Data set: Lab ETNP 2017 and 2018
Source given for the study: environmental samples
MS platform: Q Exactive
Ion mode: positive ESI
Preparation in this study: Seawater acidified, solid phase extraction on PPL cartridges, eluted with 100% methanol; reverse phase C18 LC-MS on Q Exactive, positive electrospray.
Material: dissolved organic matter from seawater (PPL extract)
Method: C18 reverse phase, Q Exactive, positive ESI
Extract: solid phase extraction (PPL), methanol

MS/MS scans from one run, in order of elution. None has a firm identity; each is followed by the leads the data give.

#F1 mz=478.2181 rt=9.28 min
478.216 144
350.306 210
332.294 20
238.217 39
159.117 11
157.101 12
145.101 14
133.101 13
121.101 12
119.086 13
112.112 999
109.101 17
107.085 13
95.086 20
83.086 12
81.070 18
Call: By mass alone: 112.112 C7H14N+. Ranked ion formulas (unconfirmed): C23H32N3O8+ (score 0.30, explains 81%). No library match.

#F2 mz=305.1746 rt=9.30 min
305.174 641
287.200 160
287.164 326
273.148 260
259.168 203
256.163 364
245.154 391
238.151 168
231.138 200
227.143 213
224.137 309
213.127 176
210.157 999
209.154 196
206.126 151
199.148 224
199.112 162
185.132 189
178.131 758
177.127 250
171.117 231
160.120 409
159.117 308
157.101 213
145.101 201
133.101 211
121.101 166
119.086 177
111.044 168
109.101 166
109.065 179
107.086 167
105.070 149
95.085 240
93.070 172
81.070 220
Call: Ion formula C18H25O4+; adduct and structure open. A better scan would help confirm this.
Peaks:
81.070: C6H9+
93.070: C7H9+
95.085: C7H11+
105.070: C8H9+
107.086: C8H11+
109.065: C7H9O+
109.101: C8H13+
111.044: C6H7O2+
119.086: C9H11+
121.101: C9H13+
157.101: C12H13+
159.117: C12H15+
171.117: C13H15+
177.127: C12H17O+
185.132: C14H17+
199.112: C14H15O+
199.148: C15H19+
209.154: C13H21O2+
213.127: C15H17O+
227.143: C16H19O+
231.138: C15H19O2+
245.154: C16H21O2+
259.168: C17H23O2+
273.148: C17H21O3+
287.164: C18H23O3+
305.174: C18H25O4+ (precursor)

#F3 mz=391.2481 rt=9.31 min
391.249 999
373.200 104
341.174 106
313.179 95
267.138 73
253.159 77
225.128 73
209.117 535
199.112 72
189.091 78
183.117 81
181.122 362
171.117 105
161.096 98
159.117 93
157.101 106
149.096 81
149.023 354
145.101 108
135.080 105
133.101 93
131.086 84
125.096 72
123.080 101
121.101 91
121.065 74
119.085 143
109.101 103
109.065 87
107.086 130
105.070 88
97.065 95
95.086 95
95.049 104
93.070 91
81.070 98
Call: Best ion formula, uncertain: C23H35O5+.
Peaks:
81.070: C6H9+
93.070: C7H9+
95.049: C6H7O+
95.086: C7H11+
97.065: C6H9O+
105.070: C8H9+
107.086: C8H11+
109.065: C7H9O+
109.101: C8H13+
119.085: C9H11+
121.065: C8H9O+
121.101: C9H13+
123.080: C8H11O+
125.096: C8H13O+
131.086: C10H11+
135.080: C9H11O+
149.023: C8H5O3+
149.096: C10H13O+
157.101: C12H13+
159.117: C12H15+
161.096: C11H13O+
171.117: C13H15+
181.122: C11H17O2+
183.117: C14H15+
189.091: C12H13O2+
199.112: C14H15O+
209.117: C12H17O3+
313.179: C20H25O3+
391.249: C23H35O5+ (precursor)

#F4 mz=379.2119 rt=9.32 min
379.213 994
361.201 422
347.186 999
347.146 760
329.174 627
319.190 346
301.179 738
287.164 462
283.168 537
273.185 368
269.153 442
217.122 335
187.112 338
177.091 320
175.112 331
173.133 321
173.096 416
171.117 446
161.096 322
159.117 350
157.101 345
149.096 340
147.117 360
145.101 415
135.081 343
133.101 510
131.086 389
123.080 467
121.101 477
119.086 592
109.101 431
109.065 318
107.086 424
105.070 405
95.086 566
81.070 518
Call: C21H31O6+; most likely C21H30O6 as [M+H]+. No structure assigned.
Peaks:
81.070: C6H9+
95.086: C7H11+
105.070: C8H9+
107.086: C8H11+
109.065: C7H9O+
109.101: C8H13+
119.086: C9H11+
121.101: C9H13+
123.080: C8H11O+
131.086: C10H11+
135.081: C9H11O+
147.117: C11H15+
149.096: C10H13O+
157.101: C12H13+
159.117: C12H15+
161.096: C11H13O+
171.117: C13H15+
173.096: C12H13O+
173.133: C13H17+
175.112: C12H15O+
177.091: C11H13O2+
187.112: C13H15O+
217.122: C14H17O2+
269.153: C18H21O2+
273.185: C18H25O2+
283.168: C19H23O2+
287.164: C18H23O3+
301.179: C19H25O3+
319.190: C19H27O4+
329.174: C20H25O4+
347.186: C20H27O5+
361.201: C21H29O5+
379.213: C21H31O6+ (precursor)

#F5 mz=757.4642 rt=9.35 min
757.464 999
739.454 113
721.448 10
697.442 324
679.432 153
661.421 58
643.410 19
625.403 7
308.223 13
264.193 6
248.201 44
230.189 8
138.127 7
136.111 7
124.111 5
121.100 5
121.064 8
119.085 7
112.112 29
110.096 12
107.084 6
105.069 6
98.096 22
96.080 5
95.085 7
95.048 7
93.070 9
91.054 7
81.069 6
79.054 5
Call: C42H65N2O10+; most likely C42H64N2O10 as [M+H]+. No structure assigned.
Chance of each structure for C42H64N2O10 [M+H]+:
CNCCNCC1(O)C2OC(=O)C=C2C2C(CC3(O)C2(C)CCC2C3(O)CC3CC(C(C)C4CCCC4)CCC4C(O)CCC2(C=O)C34OC(C)=O)C1O (in silico): 0.05
CNCCNCC1(O)C2OC(=O)C=C2C2C(CC3(OC(C)=O)C2(C)CCC2C3(O)CC3CC(C(C)C4CCCC4)CCC4C(O)CCC2(C=O)C34O)C1O (in silico): 0.03
CNCCNCC1(O)C2OC(=O)C=C2C2C(CC3(O)C2(C)CCC2C3(O)CC3CC(C(C)C4CCCC4)CCC4C(OC(C)=O)CCC2(C=O)C34O)C1O (in silico): 0.03
none of these: 0.89
Peaks:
98.096: C6H12N+
112.112: C7H14N+
248.201: C16H26NO+
643.410: C40H55N2O5+
661.421: C40H57N2O6+
679.432: C40H59N2O7+
697.442: C40H61N2O8+
739.454: C42H63N2O9+
757.464: C42H65N2O10+ (precursor)

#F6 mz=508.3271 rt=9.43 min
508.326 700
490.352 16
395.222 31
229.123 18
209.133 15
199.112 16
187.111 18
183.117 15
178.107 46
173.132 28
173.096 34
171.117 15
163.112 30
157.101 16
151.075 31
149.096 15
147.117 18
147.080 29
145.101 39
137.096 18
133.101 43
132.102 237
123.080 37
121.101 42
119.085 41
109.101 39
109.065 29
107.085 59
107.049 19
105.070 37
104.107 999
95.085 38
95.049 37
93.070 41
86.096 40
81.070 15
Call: [M+H]+ of C28H45NO7; a weak lead is CCC=CCC=CCC=CCC=CCC=CCC(=O)OCC(O)COC(OCC[N+](C)(C)C)C(=O)[O-] or something close to it.
Chance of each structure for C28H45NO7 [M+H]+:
CCC=CCC=CCC=CCC=CCC=CCC(=O)OCC(O)COC(OCC[N+](C)(C)C)C(=O)[O-]: 0.66
none of these: 0.34
Peaks:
93.070: C7H9+
104.107: C5H14NO+
107.085: C8H11+
119.085: C9H11+
121.101: C9H13+
132.102: C6H14NO2+
178.107: C7H16NO4+
508.326: C28H46NO7+ (precursor)

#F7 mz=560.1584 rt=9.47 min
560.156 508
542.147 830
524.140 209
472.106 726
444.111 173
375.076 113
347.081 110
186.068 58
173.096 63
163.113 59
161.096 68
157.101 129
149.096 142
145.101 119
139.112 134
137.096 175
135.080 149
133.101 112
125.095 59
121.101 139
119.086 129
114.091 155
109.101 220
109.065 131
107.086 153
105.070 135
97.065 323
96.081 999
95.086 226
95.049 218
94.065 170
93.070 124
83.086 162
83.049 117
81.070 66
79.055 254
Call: Mass differences fit H2O to 542.147. Ranked ion formulas (unconfirmed): C27H30NO10S+ (score 0.82, explains 100%); C18H35KNO16+ (score 0.10, explains 100%). Under C27H30NO10S+: fragments: 542.147 C27H28NO9S+, 524.140 C27H26NO8S+, 472.106 C23H22NO8S+, 444.111 C22H22NO7S+, 375.076 C15H19O9S+, 173.096 C12H13O+, 163.113 C11H15O+, 161.096 C11H13O+, 157.101 C12H13+, 149.096 C10H13O+, 139.112 C9H15O+, 137.096 C9H13O+, 135.080 C9H11O+, 125.095 C8H13O+, 121.101 C9H13+, 119.086 C9H11+, 114.091 C6H12NO+, 109.101 C8H13+, 109.065 C7H9O+, 107.086 C8H11+, 105.070 C8H9+, 97.065 C6H9O+, 96.081 C6H10N+, 95.086 C7H11+, 95.049 C6H7O+, 94.065 C6H8N+, 93.070 C7H9+, 83.086 C6H11+, 83.049 C5H7O+, 81.070 C6H9+, 79.055 C6H7+. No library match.

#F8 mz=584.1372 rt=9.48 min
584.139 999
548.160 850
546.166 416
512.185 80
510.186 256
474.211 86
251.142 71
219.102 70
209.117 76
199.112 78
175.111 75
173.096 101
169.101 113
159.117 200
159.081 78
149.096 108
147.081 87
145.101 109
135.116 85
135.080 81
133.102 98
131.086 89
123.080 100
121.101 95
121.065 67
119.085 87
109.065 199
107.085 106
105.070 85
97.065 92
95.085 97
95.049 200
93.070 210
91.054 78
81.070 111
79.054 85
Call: Mass differences fit HCl to 548.160. By mass alone: 169.101 C13H13+, 159.117 C12H15+, 149.096 C10H13O+, 135.116 C10H15+, 135.080 C9H11O+, 131.086 C10H11+, 121.101 C9H13+, 121.065 C8H9O+, 119.085 C9H11+, 109.065 C7H9O+, 107.085 C8H11+, 105.070 C8H9+, 97.065 C6H9O+, 95.085 C7H11+, 95.049 C6H7O+, 93.070 C7H9+, 91.054 C7H7+, 81.070 C6H9+, 79.054 C6H7+. No formula scored well. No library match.

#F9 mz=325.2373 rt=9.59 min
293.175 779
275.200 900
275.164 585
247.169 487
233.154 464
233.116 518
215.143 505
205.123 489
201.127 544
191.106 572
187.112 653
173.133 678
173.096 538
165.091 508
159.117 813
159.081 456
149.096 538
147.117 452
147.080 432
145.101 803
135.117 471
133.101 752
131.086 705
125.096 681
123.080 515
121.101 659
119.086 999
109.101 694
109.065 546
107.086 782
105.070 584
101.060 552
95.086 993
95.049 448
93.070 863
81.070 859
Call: C19H33O4+; most likely C19H32O4 as [M+H]+. No structure assigned.
Peaks:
81.070: C6H9+
93.070: C7H9+
95.049: C6H7O+
95.086: C7H11+
101.060: C5H9O2+
105.070: C8H9+
107.086: C8H11+
109.065: C7H9O+
109.101: C8H13+
119.086: C9H11+
121.101: C9H13+
123.080: C8H11O+
125.096: C8H13O+
131.086: C10H11+
135.117: C10H15+
147.080: C10H11O+
147.117: C11H15+
149.096: C10H13O+
159.081: C11H11O+
159.117: C12H15+
165.091: C10H13O2+
173.096: C12H13O+
173.133: C13H17+
247.169: C16H23O2+
275.200: C18H27O2+

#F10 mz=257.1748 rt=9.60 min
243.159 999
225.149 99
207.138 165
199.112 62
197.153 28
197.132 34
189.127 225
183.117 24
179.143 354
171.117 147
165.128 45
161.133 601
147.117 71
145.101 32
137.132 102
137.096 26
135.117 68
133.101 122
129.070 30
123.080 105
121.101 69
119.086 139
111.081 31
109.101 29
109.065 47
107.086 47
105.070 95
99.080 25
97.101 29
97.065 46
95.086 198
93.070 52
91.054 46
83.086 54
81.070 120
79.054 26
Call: Tentatively the lipid FA 13:2;O2 methyl ester (C14H24O4, [M+H]+).
Peaks:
81.070: C6H9+
83.086: C6H11+
91.054: C7H7+
93.070: C7H9+
95.086: C7H11+
97.065: C6H9O+
105.070: C8H9+
107.086: C8H11+
109.065: C7H9O+
119.086: C9H11+
121.101: C9H13+
123.080: C8H11O+
135.117: C10H15+
137.132: C10H17+
147.117: C11H15+
161.133: C12H17+
165.128: C11H17O+
171.117: C13H15+
179.143: C12H19O+
189.127: C13H17O+
207.138: C13H19O2+
225.149: C13H21O3+
243.159: C13H23O4+

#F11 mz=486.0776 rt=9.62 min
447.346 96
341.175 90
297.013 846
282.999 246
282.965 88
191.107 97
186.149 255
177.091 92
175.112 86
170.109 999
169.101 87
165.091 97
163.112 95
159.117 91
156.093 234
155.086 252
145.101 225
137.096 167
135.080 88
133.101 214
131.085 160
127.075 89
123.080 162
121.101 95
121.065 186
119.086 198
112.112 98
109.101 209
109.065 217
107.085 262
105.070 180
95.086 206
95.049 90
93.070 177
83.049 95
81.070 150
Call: Mass differences fit C8H13NO5 to 282.999. By mass alone: 169.101 C13H13+, 163.112 C11H15O+, 159.117 C12H15+, 155.086 C12H11+, 137.096 C9H13O+, 131.085 C10H11+, 127.075 C7H11O2+, 123.080 C8H11O+, 121.101 C9H13+, 121.065 C8H9O+, 119.086 C9H11+, 112.112 C7H14N+, 109.101 C8H13+, 109.065 C7H9O+, 107.085 C8H11+, 105.070 C8H9+, 95.086 C7H11+, 95.049 C6H7O+, 93.070 C7H9+, 83.049 C5H7O+, 81.070 C6H9+. Ranked ion formulas (unconfirmed): C17H22NNaO12P+ (score 0.12, explains 100%). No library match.

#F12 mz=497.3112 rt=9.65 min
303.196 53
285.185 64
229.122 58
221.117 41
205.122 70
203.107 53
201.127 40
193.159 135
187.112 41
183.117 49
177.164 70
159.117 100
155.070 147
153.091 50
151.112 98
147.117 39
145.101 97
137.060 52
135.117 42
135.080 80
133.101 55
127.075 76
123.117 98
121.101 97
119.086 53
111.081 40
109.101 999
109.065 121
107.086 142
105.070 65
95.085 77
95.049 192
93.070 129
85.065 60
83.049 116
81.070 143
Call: C27H45O8+; most likely C27H44O8 as [M+H]+. No structure assigned.
Peaks:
81.070: C6H9+
83.049: C5H7O+
85.065: C5H9O+
93.070: C7H9+
95.049: C6H7O+
95.085: C7H11+
105.070: C8H9+
107.086: C8H11+
109.065: C7H9O+
109.101: C8H13+
119.086: C9H11+
121.101: C9H13+
123.117: C9H15+
127.075: C7H11O2+
135.080: C9H11O+
135.117: C10H15+
137.060: C8H9O2+
151.112: C10H15O+
153.091: C9H13O2+
155.070: C8H11O3+
159.117: C12H15+
177.164: C13H21+
183.117: C14H15+
187.112: C13H15O+
193.159: C13H21O+
203.107: C13H15O2+
205.122: C13H17O2+
221.117: C13H17O3+
229.122: C15H17O2+
303.196: C19H27O3+

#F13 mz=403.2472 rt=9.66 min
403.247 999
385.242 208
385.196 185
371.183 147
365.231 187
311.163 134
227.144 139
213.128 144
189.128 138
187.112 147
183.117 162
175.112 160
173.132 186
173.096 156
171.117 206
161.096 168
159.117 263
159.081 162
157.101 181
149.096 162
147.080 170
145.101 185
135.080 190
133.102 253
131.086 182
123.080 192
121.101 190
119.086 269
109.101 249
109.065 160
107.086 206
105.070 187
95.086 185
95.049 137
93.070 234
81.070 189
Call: Best ion formula, uncertain: C24H35O5+.
Peaks:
81.070: C6H9+
93.070: C7H9+
95.049: C6H7O+
95.086: C7H11+
105.070: C8H9+
107.086: C8H11+
109.065: C7H9O+
109.101: C8H13+
119.086: C9H11+
121.101: C9H13+
123.080: C8H11O+
131.086: C10H11+
135.080: C9H11O+
147.080: C10H11O+
149.096: C10H13O+
157.101: C12H13+
159.081: C11H11O+
159.117: C12H15+
161.096: C11H13O+
171.117: C13H15+
173.096: C12H13O+
173.132: C13H17+
175.112: C12H15O+
183.117: C14H15+
187.112: C13H15O+
189.128: C13H17O+
213.128: C15H17O+
227.144: C16H19O+
365.231: C21H33O5+
403.247: C24H35O5+ (precursor)

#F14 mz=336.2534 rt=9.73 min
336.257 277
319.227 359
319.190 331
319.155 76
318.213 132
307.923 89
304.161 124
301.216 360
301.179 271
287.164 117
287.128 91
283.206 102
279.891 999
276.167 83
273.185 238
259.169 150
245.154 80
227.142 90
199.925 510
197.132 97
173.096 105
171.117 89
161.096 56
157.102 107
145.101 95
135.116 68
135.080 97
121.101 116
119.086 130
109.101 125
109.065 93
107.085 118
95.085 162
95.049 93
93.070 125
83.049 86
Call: C20H34NO3+; most likely C20H30O3 as [M+NH4]+. No structure assigned.

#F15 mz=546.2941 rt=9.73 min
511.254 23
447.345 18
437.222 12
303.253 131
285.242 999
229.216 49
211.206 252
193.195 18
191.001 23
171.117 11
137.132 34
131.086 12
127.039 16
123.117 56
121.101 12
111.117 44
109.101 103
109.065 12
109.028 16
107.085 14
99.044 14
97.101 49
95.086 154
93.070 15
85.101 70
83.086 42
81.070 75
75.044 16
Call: Tentatively the lipid SQMG 14:0 (C23H44O11S, [M+NH4]+).
Peaks:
81.070: C6H9+
83.086: C6H11+
85.101: C6H13+
95.086: C7H11+
97.101: C7H13+
109.101: C8H13+
111.117: C8H15+
123.117: C9H15+
211.206: C14H27O+
229.216: C14H29O2+
285.242: C17H33O3+
303.253: C17H35O4+

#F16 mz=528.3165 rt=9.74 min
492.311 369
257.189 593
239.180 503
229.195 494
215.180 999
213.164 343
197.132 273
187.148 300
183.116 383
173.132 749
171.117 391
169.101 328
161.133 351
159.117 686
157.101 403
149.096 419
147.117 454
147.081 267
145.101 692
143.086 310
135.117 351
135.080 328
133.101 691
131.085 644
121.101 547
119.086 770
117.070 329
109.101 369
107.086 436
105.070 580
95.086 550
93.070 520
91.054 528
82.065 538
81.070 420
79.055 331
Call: Best ion formula, uncertain: C27H46NO9+.
Peaks:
79.055: C6H7+
81.070: C6H9+
91.054: C7H7+
93.070: C7H9+
95.086: C7H11+
105.070: C8H9+
107.086: C8H11+
109.101: C8H13+
117.070: C9H9+
119.086: C9H11+
121.101: C9H13+
131.085: C10H11+
135.080: C9H11O+
135.117: C10H15+
143.086: C11H11+
147.081: C10H11O+
147.117: C11H15+
149.096: C10H13O+
157.101: C12H13+
159.117: C12H15+
161.133: C12H17+
169.101: C13H13+
171.117: C13H15+
173.132: C13H17+
183.116: C14H15+
187.148: C14H19+
197.132: C15H17+
213.164: C16H21+
215.180: C16H23+
229.195: C17H25+
239.180: C18H23+
257.189: C18H25O+
